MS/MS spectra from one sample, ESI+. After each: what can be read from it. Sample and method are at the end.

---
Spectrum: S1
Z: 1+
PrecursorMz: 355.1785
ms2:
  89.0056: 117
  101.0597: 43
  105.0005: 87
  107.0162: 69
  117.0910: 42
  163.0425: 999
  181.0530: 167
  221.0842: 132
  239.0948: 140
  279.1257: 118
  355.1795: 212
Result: No formula scored well. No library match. Elutes at 225 s.

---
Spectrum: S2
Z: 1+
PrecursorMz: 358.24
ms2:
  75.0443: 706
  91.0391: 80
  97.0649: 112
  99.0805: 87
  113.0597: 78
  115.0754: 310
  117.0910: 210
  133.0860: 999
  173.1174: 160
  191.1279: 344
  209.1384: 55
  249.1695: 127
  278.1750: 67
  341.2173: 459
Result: By mass alone: 173.1174 C9H17O3+, 133.0860 C6H13O3+, 117.0910 C6H13O2+, 115.0754 C6H11O2+, 113.0597 C6H9O2+, 99.0805 C6H11O+, 97.0649 C6H9O+, 91.0391 C3H7O3+, 75.0443 C3H7O2+. Commonly read as 133.0860 (polyethylene glycol unit), though other structures fit. No formula scored well. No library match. Elutes at 223 s.

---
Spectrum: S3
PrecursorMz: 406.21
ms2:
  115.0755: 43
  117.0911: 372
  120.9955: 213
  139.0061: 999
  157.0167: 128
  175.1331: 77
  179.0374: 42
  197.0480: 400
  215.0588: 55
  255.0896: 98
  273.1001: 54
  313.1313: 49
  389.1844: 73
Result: By mass alone: 117.0911 C6H13O2+. No formula scored well. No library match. Elutes at 240 s.

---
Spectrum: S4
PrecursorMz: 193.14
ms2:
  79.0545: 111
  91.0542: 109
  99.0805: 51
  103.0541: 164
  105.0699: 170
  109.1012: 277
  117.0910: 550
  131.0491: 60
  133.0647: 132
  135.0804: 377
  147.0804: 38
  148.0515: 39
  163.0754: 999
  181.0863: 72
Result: No formula scored well. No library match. Elutes at 227 s.

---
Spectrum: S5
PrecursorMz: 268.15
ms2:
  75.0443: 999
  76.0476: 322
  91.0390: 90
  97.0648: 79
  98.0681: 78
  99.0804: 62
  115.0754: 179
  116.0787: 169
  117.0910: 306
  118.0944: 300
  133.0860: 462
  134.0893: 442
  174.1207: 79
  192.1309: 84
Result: By mass alone: 133.0860 C6H13O3+, 117.0910 C6H13O2+, 115.0754 C6H11O2+, 99.0804 C6H11O+, 97.0648 C6H9O+, 91.0390 C3H7O3+, 75.0443 C3H7O2+. Commonly read as 133.0860 (polyethylene glycol unit), though other structures fit. No formula scored well. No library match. Elutes at 225 s.

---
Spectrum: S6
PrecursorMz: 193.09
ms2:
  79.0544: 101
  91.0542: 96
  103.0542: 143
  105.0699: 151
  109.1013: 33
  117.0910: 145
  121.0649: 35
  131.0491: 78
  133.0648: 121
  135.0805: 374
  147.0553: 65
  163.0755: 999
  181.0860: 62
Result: By mass alone: 117.0910 C6H13O2+. No formula scored well. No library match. Elutes at 229 s.

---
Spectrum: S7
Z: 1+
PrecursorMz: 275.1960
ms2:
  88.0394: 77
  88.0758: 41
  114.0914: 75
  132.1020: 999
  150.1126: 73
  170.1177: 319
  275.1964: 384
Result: By mass alone: 170.1177 C9H16NO2+, 150.1126 C6H16NO3+, 132.1020 C6H14NO2+, 114.0914 C6H12NO+, 88.0394 C3H6NO2+. No formula scored well. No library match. Elutes at 222 s.

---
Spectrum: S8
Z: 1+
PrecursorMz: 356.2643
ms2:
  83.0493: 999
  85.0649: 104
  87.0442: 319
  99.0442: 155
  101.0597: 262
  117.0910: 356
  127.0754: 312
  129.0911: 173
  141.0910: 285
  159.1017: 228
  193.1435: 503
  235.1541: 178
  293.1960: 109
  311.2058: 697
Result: By mass alone: 141.0910 C8H13O2+, 129.0911 C7H13O2+, 127.0754 C7H11O2+, 117.0910 C6H13O2+, 101.0597 C5H9O2+, 99.0442 C5H7O2+, 87.0442 C4H7O2+, 85.0649 C5H9O+, 83.0493 C5H7O+. No formula scored well. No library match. Elutes at 241 s.

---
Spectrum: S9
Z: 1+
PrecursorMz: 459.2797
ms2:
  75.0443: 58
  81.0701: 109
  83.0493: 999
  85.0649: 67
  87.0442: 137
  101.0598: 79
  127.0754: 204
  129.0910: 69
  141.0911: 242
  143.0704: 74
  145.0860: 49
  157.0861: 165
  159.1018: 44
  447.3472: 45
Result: By mass alone: 157.0861 C8H13O3+, 143.0704 C7H11O3+, 141.0911 C8H13O2+, 129.0910 C7H13O2+, 127.0754 C7H11O2+, 101.0598 C5H9O2+, 87.0442 C4H7O2+, 85.0649 C5H9O+, 83.0493 C5H7O+, 81.0701 C6H9+, 75.0443 C3H7O2+. No formula scored well. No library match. Elutes at 239 s.

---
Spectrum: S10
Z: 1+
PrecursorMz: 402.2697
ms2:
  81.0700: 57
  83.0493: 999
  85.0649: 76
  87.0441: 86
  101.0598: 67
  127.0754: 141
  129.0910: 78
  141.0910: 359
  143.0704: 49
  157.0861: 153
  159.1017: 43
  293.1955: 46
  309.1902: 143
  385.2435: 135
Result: By mass alone: 157.0861 C8H13O3+, 141.0910 C8H13O2+, 129.0910 C7H13O2+, 127.0754 C7H11O2+, 101.0598 C5H9O2+, 87.0441 C4H7O2+, 85.0649 C5H9O+, 83.0493 C5H7O+, 81.0700 C6H9+. No formula scored well. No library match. Elutes at 235 s.

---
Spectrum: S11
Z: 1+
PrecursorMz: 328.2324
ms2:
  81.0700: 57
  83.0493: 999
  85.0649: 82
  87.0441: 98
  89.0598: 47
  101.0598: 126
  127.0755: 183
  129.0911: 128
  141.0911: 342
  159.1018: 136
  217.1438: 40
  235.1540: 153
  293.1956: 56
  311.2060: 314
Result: By mass alone: 141.0911 C8H13O2+, 129.0911 C7H13O2+, 127.0755 C7H11O2+, 101.0598 C5H9O2+, 87.0441 C4H7O2+, 85.0649 C5H9O+, 83.0493 C5H7O+, 81.0700 C6H9+. No formula scored well. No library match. Elutes at 238 s.

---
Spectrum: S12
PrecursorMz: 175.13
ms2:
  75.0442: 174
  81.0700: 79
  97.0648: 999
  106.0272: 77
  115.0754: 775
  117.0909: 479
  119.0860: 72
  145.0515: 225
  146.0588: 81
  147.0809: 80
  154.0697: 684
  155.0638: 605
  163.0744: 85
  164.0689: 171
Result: By mass alone: 117.0909 C6H13O2+, 115.0754 C6H11O2+. No formula scored well. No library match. Elutes at 223 s.

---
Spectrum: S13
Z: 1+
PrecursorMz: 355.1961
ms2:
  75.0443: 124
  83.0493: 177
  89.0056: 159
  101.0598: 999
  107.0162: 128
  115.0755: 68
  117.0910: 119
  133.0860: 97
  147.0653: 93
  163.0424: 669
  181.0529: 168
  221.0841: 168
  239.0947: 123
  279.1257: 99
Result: By mass alone: 147.0653 C6H11O4+, 133.0860 C6H13O3+, 117.0910 C6H13O2+, 115.0755 C6H11O2+, 101.0598 C5H9O2+, 83.0493 C5H7O+, 75.0443 C3H7O2+. No formula scored well. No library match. Elutes at 235 s.

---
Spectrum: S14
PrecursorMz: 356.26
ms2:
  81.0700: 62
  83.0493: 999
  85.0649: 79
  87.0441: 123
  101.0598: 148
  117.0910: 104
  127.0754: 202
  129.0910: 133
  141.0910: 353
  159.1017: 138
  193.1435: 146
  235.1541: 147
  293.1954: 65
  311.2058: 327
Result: By mass alone: 141.0910 C8H13O2+, 129.0910 C7H13O2+, 127.0754 C7H11O2+, 117.0910 C6H13O2+, 101.0598 C5H9O2+, 87.0441 C4H7O2+, 85.0649 C5H9O+, 83.0493 C5H7O+, 81.0700 C6H9+. No formula scored well. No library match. Elutes at 235 s.

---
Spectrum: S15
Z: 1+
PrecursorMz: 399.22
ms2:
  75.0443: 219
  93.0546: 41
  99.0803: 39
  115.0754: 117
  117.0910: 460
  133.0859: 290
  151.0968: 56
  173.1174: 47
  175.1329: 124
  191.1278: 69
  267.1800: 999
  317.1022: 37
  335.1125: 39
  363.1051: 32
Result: By mass alone: 133.0859 C6H13O3+, 117.0910 C6H13O2+, 115.0754 C6H11O2+, 75.0443 C3H7O2+. Commonly read as 133.0859 (polyethylene glycol unit), though other structures fit. No formula scored well. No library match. Elutes at 222 s.

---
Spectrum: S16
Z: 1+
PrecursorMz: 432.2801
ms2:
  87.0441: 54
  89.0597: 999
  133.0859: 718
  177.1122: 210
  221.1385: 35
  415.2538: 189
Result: By mass alone: 133.0859 C6H13O3+, 89.0597 C4H9O2+, 87.0441 C4H7O2+. Commonly read as 133.0859 (polyethylene glycol unit), 89.0597 (polyethylene glycol unit), though other structures fit. No formula scored well. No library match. Elutes at 233 s.

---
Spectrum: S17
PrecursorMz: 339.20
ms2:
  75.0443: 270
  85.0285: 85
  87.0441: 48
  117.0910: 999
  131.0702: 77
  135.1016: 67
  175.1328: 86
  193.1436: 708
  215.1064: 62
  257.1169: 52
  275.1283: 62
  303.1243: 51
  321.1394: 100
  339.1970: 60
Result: By mass alone: 135.1016 C6H15O3+, 131.0702 C6H11O3+, 117.0910 C6H13O2+, 85.0285 C4H5O2+, 75.0443 C3H7O2+. No formula scored well. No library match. Elutes at 229 s.

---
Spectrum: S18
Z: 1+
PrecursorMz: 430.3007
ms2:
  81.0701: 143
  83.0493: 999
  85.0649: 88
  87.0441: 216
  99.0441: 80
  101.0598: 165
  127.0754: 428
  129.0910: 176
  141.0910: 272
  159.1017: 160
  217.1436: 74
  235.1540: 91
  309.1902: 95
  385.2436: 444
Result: By mass alone: 159.1017 C8H15O3+, 141.0910 C8H13O2+, 129.0910 C7H13O2+, 127.0754 C7H11O2+, 101.0598 C5H9O2+, 99.0441 C5H7O2+, 87.0441 C4H7O2+, 85.0649 C5H9O+, 83.0493 C5H7O+, 81.0701 C6H9+. No formula scored well. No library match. Elutes at 241 s.

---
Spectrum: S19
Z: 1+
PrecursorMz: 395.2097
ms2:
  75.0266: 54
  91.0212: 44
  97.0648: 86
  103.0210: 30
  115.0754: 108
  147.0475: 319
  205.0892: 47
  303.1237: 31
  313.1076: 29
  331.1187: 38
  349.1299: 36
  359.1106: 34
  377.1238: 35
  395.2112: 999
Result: By mass alone: 115.0754 C6H11O2+, 97.0648 C6H9O+. No formula scored well. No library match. Elutes at 230 s.

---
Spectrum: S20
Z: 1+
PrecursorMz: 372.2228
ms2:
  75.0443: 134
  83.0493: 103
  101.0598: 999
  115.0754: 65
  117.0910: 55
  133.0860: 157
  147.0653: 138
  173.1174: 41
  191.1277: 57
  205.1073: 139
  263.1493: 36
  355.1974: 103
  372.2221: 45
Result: By mass alone: 147.0653 C6H11O4+, 133.0860 C6H13O3+, 117.0910 C6H13O2+, 115.0754 C6H11O2+, 101.0598 C5H9O2+, 83.0493 C5H7O+, 75.0443 C3H7O2+. Commonly read as 133.0860 (polyethylene glycol unit), though other structures fit. No formula scored well. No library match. Elutes at 235 s.

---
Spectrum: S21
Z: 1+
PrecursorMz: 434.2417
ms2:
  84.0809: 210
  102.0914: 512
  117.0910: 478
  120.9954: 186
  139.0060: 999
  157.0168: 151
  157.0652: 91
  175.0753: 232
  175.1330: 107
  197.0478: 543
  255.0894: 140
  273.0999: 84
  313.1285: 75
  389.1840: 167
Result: By mass alone: 117.0910 C6H13O2+, 102.0914 C5H12NO+, 84.0809 C5H10N+. Commonly read as 84.0809 (lysine or pipecolate immonium), though other structures fit. No formula scored well. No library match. Elutes at 239 s.

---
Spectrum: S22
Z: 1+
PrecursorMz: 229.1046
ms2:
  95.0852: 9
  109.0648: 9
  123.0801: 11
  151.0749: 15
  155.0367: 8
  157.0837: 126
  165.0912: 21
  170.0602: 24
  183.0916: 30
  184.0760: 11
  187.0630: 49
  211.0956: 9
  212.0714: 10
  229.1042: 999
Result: No formula scored well. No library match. Elutes at 222 s.

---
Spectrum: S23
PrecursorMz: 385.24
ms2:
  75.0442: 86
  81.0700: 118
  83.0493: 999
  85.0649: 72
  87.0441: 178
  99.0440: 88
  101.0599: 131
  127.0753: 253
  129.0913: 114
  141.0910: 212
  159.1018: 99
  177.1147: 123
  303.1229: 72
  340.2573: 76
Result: By mass alone: 159.1018 C8H15O3+, 141.0910 C8H13O2+, 129.0913 C7H13O2+, 127.0753 C7H11O2+, 101.0599 C5H9O2+, 99.0440 C5H7O2+, 87.0441 C4H7O2+, 85.0649 C5H9O+, 83.0493 C5H7O+, 81.0700 C6H9+, 75.0442 C3H7O2+. No formula scored well. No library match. Elutes at 226 s.

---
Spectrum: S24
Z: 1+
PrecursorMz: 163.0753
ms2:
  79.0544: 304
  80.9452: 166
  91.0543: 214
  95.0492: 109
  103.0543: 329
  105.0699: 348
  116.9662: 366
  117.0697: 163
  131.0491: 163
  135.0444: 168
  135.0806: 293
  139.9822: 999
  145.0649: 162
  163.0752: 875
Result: By mass alone: 135.0806 C9H11O+, 117.0697 C9H9+, 105.0699 C8H9+, 103.0543 C8H7+, 95.0492 C6H7O+, 91.0543 C7H7+, 79.0544 C6H7+. Commonly read as 91.0543 (benzyl or tropylium), though other structures fit. No formula scored well. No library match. Elutes at 231 s.

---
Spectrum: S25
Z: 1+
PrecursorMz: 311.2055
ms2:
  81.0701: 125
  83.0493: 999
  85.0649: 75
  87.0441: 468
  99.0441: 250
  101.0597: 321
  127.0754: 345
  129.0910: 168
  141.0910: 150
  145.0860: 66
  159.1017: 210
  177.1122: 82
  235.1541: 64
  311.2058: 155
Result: By mass alone: 141.0910 C8H13O2+, 129.0910 C7H13O2+, 127.0754 C7H11O2+, 101.0597 C5H9O2+, 99.0441 C5H7O2+, 87.0441 C4H7O2+, 85.0649 C5H9O+, 83.0493 C5H7O+, 81.0701 C6H9+. No formula scored well. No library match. Elutes at 233 s.

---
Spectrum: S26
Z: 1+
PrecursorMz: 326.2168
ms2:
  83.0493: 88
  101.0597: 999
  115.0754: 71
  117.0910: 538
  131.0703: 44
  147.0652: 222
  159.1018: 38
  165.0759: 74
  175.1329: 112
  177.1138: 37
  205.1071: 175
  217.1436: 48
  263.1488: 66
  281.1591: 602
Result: By mass alone: 165.0759 C6H13O5+, 117.0910 C6H13O2+, 115.0754 C6H11O2+, 101.0597 C5H9O2+, 83.0493 C5H7O+. No formula scored well. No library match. Elutes at 227 s.

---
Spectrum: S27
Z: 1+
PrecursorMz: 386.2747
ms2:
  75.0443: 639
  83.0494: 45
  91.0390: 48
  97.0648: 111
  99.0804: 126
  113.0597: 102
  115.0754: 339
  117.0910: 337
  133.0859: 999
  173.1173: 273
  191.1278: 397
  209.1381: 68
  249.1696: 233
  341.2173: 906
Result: By mass alone: 173.1173 C9H17O3+, 133.0859 C6H13O3+, 117.0910 C6H13O2+, 115.0754 C6H11O2+, 113.0597 C6H9O2+, 99.0804 C6H11O+, 97.0648 C6H9O+, 75.0443 C3H7O2+. Commonly read as 133.0859 (polyethylene glycol unit), though other structures fit. No formula scored well. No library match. Elutes at 226 s.

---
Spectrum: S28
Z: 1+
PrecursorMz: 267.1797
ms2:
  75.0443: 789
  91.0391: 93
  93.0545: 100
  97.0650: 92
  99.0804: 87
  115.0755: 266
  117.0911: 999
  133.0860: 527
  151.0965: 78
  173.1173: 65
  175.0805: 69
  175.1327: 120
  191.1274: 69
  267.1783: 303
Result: By mass alone: 133.0860 C6H13O3+, 117.0911 C6H13O2+, 99.0804 C6H11O+, 97.0650 C6H9O+, 93.0545 C3H9O3+, 91.0391 C3H7O3+, 75.0443 C3H7O2+. Commonly read as 133.0860 (polyethylene glycol unit), though other structures fit. No formula scored well. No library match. Elutes at 237 s.

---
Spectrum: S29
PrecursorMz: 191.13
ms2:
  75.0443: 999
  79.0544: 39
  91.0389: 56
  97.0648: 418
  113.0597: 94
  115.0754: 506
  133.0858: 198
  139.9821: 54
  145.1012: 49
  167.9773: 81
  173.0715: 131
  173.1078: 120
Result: By mass alone: 75.0443 C3H7O2+. No formula scored well. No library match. Elutes at 223 s.

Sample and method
Source given for the study: environmental samples
MS platform: Q Exactive
Preparation in this study: Dissolved organic matter extracted by solid phase extraction (PPL); untargeted LC-MS/MS on a Q Exactive.
Setting: coral reef incubation experiment
Extract: solid phase extraction PPL
Material: coral reef dissolved organic matter (PPL extract)
Dataset: Coral reef DOM - REACTOME Hawaii 2017
